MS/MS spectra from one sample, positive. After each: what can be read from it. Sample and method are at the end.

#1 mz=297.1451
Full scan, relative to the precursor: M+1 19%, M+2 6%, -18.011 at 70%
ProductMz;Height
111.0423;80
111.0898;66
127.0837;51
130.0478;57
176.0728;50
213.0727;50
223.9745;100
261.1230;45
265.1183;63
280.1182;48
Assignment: Precursor loses NH3 to 280.1182, CH4O to 265.1183, 2 H2O to 261.1230. Eluted at 11.5 min. Energy setting: 21.

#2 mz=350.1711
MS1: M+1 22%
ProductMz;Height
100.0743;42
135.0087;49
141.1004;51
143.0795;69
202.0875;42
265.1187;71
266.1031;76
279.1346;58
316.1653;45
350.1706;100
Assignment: Low-mass fragments fit 143.0795 C6H11N2O2+. Eluted at 11.5 min. Energy setting: 26.

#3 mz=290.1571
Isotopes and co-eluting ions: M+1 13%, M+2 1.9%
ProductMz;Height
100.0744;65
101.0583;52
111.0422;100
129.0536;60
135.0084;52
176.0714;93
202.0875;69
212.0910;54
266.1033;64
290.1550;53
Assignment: Unknown. Eluted at 11.5 min. Energy setting: 21.

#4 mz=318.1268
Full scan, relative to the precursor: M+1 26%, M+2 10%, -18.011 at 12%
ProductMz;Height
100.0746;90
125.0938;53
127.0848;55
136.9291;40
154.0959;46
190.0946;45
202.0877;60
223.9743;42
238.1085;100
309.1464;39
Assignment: Low-mass fragments fit 154.0959 C7H12N3O+. Eluted at 11.7 min. Energy setting: 23.

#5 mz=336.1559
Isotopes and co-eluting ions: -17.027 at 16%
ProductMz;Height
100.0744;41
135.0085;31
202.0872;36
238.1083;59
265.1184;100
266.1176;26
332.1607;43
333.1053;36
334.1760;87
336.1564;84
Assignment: No confident match or formula. Eluted at 11.8 min. Energy setting: 24.

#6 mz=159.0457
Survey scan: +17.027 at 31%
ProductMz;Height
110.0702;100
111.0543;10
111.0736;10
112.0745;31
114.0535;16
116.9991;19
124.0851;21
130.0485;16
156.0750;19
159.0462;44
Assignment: Precursor loses C3H6 to 116.9991. Low-mass fragments fit 111.0543 C5H7N2O+, 110.0702 C5H8N3+. Eluted at 11.9 min. Energy setting: 10.

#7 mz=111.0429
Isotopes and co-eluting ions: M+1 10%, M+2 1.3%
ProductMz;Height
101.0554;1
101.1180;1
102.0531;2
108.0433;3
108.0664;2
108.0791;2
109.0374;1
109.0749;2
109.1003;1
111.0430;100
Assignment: No annotation. Eluted at 12.0 min. Energy setting: 6.

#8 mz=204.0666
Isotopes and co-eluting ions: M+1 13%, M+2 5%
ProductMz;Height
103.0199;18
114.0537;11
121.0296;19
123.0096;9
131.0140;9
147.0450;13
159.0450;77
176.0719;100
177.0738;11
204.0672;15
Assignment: Precursor loses CO to 176.0719, CH3NO to 159.0450. Low-mass fragments fit 114.0537 C5H8NO2+. Eluted at 12.0 min. Energy setting: 14.

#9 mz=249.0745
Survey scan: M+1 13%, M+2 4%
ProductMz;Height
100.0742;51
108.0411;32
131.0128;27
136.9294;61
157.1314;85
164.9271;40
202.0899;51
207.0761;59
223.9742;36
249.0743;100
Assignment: Unassigned. Eluted at 12.1 min. Energy setting: 17.

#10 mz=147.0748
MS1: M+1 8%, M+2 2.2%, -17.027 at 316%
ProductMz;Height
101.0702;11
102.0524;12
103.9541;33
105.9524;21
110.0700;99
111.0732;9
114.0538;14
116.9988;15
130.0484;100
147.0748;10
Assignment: Tentative composition C5H11N2O3+. The call may need more than this one scan. Eluted at 12.1 min. Energy setting: 9.3.

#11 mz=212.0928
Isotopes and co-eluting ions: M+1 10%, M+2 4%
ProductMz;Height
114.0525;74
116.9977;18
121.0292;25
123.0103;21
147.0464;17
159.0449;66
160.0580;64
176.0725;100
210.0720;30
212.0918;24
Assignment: Precursor loses 2 H2O to 176.0725, C3H9NO2 to 121.0292. Eluted at 12.2 min. Energy setting: 14.5.

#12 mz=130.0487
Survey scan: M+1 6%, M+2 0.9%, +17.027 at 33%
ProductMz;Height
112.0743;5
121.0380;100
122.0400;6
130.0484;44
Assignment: Tentative composition C5H8NO3+. A better scan would help confirm this. Much of the strong signal is not assigned to this ion. Eluted at 12.2 min. Energy setting: 8.

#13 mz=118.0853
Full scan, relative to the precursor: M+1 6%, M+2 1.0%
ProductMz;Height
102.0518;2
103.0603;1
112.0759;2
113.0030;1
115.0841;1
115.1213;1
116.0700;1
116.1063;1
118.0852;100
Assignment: The ion is C5H12NO2+. Eluted at 12.2 min. Energy setting: 7.

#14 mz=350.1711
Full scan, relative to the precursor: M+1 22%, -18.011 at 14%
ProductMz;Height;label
135.0086;46;
141.1006;44;C7H13N2O+
143.0803;43;C6H11N2O2+
238.1074;34;C9H20NO4S+
265.1185;67;C10H21N2O4S+ loss of C4H7NO
266.1030;67;C10H20NO5S+ loss of C4H8N2
279.1342;47;C11H23N2O4S+ loss of C3H5NO
308.1607;25;C12H26N3O4S+ loss of C2H2O
316.1655;31;
350.1714;100;C14H28N3O5S+ (precursor)
Assignment: Tentative composition C14H28N3O5S+. Estimated probability 0.58. Eluted at 12.2 min. Energy setting: 26.
Possible structures for C14H27N3O5S [M+H]+ (probability): CCCS(=O)(=O)NC1COC(CN2CCN(C(C)=O)CC2)C1O 29%; not listed 71%

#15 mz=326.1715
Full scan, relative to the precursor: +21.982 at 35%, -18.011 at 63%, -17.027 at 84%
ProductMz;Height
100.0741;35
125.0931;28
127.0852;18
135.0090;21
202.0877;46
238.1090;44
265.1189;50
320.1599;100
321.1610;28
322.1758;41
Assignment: Unassigned. Eluted at 12.3 min. Energy setting: 24.

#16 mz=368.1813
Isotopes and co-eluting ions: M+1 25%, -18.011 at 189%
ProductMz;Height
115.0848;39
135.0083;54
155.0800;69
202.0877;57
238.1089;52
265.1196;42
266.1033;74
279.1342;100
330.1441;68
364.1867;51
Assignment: Low-mass fragments fit 115.0848 C5H11N2O+. Tentative formulas, best first: C14H30N3O6S+ (score 0.09, explains 78%). Eluted at 12.3 min. Energy setting: 27.

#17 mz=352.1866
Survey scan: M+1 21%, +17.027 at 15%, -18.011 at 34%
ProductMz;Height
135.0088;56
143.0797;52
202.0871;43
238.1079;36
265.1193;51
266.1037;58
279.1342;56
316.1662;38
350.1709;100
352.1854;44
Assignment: Precursor loses 2 H2O to 316.1662. Low-mass fragments fit 143.0797 C6H11N2O2+. Eluted at 12.3 min. Energy setting: 26.

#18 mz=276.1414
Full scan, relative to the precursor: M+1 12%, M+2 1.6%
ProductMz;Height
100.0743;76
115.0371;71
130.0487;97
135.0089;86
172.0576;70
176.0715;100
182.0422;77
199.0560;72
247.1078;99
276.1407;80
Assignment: Low-mass fragments fit 130.0487 C5H8NO3+, 115.0371 C5H7O3+. Eluted at 12.4 min. Energy setting: 20.

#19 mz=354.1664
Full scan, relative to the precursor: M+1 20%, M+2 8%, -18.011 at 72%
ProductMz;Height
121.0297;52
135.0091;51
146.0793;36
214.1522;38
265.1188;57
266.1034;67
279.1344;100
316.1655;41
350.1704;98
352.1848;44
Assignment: Precursor loses C2H5NO2 to 279.1344. Low-mass fragments fit 146.0793 C6H12NO3+. Eluted at 12.4 min. Energy setting: 26.

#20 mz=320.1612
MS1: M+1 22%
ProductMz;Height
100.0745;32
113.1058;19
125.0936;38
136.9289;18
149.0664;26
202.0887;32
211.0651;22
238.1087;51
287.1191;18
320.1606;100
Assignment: Low-mass fragments fit 113.1058 C6H13N2+. Tentative formulas, best first: C13H26N3O4S+ (score 0.13, explains 66%). Eluted at 12.4 min. Energy setting: 23.

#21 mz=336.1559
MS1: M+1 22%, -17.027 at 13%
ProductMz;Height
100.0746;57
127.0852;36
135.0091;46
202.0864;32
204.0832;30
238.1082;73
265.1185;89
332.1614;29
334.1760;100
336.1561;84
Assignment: No confident match or formula. Eluted at 12.5 min. Energy setting: 24.

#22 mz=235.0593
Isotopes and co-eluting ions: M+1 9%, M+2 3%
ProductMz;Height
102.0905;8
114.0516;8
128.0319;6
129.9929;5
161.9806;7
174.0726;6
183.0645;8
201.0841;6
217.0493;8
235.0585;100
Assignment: Precursor loses H2O to 217.0493. Eluted at 12.5 min. Energy setting: 16.

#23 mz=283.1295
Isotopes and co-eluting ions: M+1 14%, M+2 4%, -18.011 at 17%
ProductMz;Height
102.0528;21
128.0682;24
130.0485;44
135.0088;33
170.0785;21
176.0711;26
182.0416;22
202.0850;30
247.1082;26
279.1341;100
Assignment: Tentative composition C10H23N2O5S+. A better scan would help confirm this. Eluted at 12.5 min. Energy setting: 20.

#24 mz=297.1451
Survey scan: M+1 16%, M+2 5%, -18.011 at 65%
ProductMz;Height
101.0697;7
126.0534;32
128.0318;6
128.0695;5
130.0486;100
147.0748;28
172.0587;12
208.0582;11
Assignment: Low-mass fragments fit 147.0748 C5H11N2O3+, 130.0486 C5H8NO3+, 101.0697 C4H9N2O+. Tentative formulas, best first: C11H25N2O5S+ (score 0.30, explains 68%). Eluted at 12.5 min. Energy setting: 21.

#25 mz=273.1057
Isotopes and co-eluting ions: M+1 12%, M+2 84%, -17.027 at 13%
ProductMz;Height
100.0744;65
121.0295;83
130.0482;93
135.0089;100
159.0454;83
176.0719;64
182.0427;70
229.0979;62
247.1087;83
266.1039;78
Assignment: The ion is C11H17N2O6+. Possibly formed in the source. Eluted at 12.6 min. Energy setting: 19.

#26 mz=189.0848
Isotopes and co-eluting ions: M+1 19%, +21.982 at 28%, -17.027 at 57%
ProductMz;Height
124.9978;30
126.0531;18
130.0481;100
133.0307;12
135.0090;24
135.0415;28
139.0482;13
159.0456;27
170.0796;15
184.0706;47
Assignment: Low-mass fragments fit 130.0481 C5H8NO3+. Eluted at 12.6 min. Energy setting: 13.

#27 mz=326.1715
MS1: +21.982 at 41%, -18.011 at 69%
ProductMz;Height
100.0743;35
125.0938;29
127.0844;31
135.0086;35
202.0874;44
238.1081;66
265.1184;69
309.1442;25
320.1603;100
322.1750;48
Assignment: Precursor loses NH3 to 309.1442. Eluted at 12.6 min. Energy setting: 24.

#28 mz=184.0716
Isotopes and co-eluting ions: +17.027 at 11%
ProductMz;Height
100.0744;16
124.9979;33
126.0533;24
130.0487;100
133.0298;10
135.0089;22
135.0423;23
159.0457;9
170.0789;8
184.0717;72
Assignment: The ion is C5H15NO4P+. A better scan would help confirm this. Eluted at 12.6 min. Energy setting: 12.

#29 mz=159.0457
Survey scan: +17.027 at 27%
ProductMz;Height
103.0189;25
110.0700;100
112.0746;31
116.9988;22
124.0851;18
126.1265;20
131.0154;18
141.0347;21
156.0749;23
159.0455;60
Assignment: Precursor loses H2O to 141.0347, C2H4 to 131.0154, C3H6 to 116.9988. Low-mass fragments fit 110.0700 C5H8N3+. Eluted at 12.7 min. Energy setting: 10.

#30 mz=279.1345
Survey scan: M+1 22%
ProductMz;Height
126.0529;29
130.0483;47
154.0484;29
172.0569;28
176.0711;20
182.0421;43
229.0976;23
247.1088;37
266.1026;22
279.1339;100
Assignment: Precursor loses CH4O to 247.1088. Low-mass fragments fit 130.0483 C5H8NO3+. Eluted at 12.7 min. Energy setting: 20.

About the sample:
Species: Homo sapiens
Acquired on: Agilent 6550 QTOF
Run details: method: HILIC positive mode; material: follicular fluid; clinical group: unexplained infertility; fertility status: UI; sample source: Follicular fluid
Study: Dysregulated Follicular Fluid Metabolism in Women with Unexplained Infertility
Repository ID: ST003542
